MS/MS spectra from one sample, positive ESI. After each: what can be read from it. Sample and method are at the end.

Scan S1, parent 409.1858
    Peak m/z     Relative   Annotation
     110.070            9    C5H8N3+
     116.068            9
     142.940            9
     143.023            9
     144.080            8   C10H10N+
     146.058           31
     155.993           12
     159.089            9
     160.962            9
     163.032            9
     170.058           10   C9H6N4+•
     176.115           10
     188.070          100 C11H10NO2+
     188.096           11
     189.071           20
     189.093           11
     194.053            9
     205.095           36
     216.050            8
     223.092           10
     247.075            8 C17H11O2+ (loss of C5H14N4O2)
     260.931           12
     267.084            9
     271.157            9
     284.138           12 C16H18N3O2+ (loss of C6H7NO2)
     311.016            8
     341.226            9
     364.135            8
Result: Likely formula C22H24N4O4 ([M+H]+, ion C22H25N4O4+). This scan alone may not settle the call. Confidence 0.87. Eluted at 1.6 min.

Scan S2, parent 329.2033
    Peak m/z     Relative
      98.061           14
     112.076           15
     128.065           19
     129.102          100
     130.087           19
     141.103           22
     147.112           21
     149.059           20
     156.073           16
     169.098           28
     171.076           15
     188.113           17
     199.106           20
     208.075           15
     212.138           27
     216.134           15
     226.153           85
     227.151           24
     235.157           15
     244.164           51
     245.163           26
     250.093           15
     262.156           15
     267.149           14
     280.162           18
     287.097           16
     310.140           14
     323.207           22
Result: Fragments with one fitting formula: 147.112 C6H15N2O2+, 141.103 C7H13N2O+, 129.102 C6H13N2O+. Formula: undetermined. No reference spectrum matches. Eluted at 3.0 min.

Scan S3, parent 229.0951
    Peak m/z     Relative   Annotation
      91.053            4
      95.048            4 C6H7O+ (loss of C7H6N2O)
      98.060            4
     105.036            4
     115.055           24 C9H7+ (loss of C4H6N2O2)
     116.056            4
     117.068            4
     118.066            7 C8H8N+ (loss of C5H5NO2)
     127.054            3
     129.068           10
     132.998            4
     135.078            4
     141.071            7
     142.064           13 C10H8N+ (loss of C3H5NO2)
     143.072            9
     146.057            8
     152.006            4
     156.080           10 C11H10N+ (loss of C2H3NO2)
     158.095            8 C11H12N+ (loss of C2HNO2)
     159.066            3
     166.061            7
     168.070            4
     169.075            8 C11H9N2+ (loss of C2H4O2)
     182.082            5
     183.091          100 C12H11N2+ (loss of CH2O2)
     184.092           12
     218.170            5
     219.111            4
Result: Likely formula C13H12N2O2 ([M+H]+, ion C13H13N2O2+). Confidence 0.83. Eluted at 3.3 min.

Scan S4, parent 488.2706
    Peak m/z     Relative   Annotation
     101.071           15   C4H9N2O+
     110.070           10    C5H8N3+
     120.079           38
     129.101           30  C6H13N2O+
     130.104           13
     132.100           16
     134.049           10
     136.074           13   C8H10NO+
     141.104           12
     156.100           11
     159.088            9 C5H11N4O2+
     166.085           16  C9H12NO2+
     183.109           10 C4H15N4O4+
     187.092            9
     196.125           10
     197.127           29 C10H17N2O2+
     199.182            9
     201.122          100 C9H17N2O3+
     202.124           14
     225.120           14
     227.110           11
     229.119           13 C10H17N2O4+
     233.138           11
     242.150           46 C11H20N3O3+
     243.136           56
     307.168            9
     339.192            9
     384.120            9
Result: Ion formula probably C21H38N5O8+. This spectrum alone may not be enough to confirm it. Confidence 0.69. Eluted at 3.9 min.

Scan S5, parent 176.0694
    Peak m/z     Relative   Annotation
      83.945            3
      84.084            3
      97.966            1
      97.987            2
     102.046            2
     103.055           31 C8H7+ (loss of C2H3NO2)
     104.057            2
     106.063            2
     110.964            1
     111.986            3
     113.962            2
     117.055            5
     118.056            2
     118.921            2
     120.082            2
     120.950            2
     128.048           11 C9H6N+ (loss of CH4O2)
     129.053            2
     130.065          100 C9H8N+ (loss of CH2O2)
     131.069           11
     131.839            2
     131.899            2
     132.077            2
     134.059            2
     136.932            2
     139.820            1
     146.058            2
     148.076            2
Result: Likely formula C10H9NO2 ([M+H]+, ion C10H10NO2+). This scan alone may not settle the call. Confidence 0.89. Eluted at 4.0 min.
Structure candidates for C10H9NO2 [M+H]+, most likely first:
  Indole-3-acetic acid, O=C(O)Cc1c[nH]c2ccccc12, p=0.14
  other, p=0.86

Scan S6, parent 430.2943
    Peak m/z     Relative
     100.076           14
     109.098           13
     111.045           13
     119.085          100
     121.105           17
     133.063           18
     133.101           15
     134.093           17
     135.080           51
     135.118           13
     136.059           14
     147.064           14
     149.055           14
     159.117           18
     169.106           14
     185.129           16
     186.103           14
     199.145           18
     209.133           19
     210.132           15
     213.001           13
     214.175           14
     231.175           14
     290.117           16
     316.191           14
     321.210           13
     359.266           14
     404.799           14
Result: Ion formula probably C26H40NO4+. This scan alone may not settle the call. Eluted at 5.1 min.

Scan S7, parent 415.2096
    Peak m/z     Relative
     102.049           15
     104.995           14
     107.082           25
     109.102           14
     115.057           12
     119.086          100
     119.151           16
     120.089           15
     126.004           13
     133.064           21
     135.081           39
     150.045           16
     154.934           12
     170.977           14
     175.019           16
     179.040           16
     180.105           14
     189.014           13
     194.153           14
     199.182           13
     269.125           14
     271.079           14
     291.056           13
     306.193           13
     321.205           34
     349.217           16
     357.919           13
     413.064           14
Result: [M+H]+ of C24H30O6; a weak lead is Dimethyldibenzylidene sorbitol, Cc1ccc(C2OC3COC(c4ccc(C)c(C)c4)OC3C(C(O)CO)O2)cc1C or something close to it. Much of the strong signal is not assigned to this ion. Eluted at 5.4 min.

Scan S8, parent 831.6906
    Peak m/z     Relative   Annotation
     120.081            8    C8H10N+
     129.104           14
     136.076            8   C8H10NO+
     147.086            7
     183.143            8
     184.072          100
     184.101            6
     185.076           16
     186.074            9
     187.076            7  C12H11O2+
     207.995            8
     236.009            6
     242.150           12 C9H25NO4P+
     315.262            7 C17H35N2O3+
     317.174            6
     361.275           10
     362.285            7   C26H36N+
     385.283            7
     386.290            6
     387.294            6
     390.293            8
     390.380            7
     469.270            6
     473.353            7
     546.277            8
     701.480            8
     741.394            8
     772.501            6
Result: A weak lead: SM 42:0;O4, C47H97N2O8P, [M+H-H2O]+. Confidence 0.64. Eluted at 5.4 min.

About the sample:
Source: Homo sapiens
Mass spectrometer: maXis
Study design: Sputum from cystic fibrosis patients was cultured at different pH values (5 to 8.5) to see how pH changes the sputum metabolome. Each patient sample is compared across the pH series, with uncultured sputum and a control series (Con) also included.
Dose: pH 5.5
Clinical group: cystic fibrosis
Treatment: culture in medium at set pH
Material: cystic fibrosis sputum
Study: WinCF pH Experiment Dec 2015
Keywords: Cystic Fibrosis
MassIVE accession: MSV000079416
